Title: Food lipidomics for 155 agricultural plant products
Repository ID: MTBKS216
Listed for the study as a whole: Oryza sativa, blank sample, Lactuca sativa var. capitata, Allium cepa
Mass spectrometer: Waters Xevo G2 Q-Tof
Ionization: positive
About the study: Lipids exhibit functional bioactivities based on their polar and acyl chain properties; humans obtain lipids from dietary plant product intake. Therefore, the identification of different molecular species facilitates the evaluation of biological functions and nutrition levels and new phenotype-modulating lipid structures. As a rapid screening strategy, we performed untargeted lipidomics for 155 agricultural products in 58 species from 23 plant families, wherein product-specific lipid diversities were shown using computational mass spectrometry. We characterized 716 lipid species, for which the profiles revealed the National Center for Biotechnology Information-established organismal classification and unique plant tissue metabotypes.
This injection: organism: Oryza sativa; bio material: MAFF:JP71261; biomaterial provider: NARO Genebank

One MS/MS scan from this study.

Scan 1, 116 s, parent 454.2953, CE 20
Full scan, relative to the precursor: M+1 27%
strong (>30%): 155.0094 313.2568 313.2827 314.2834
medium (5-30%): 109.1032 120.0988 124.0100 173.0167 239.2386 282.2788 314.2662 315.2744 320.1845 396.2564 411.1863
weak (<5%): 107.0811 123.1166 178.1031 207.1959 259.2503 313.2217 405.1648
Ion formula C21H45NO7P+; adduct and structure open. A better scan would help confirm this.
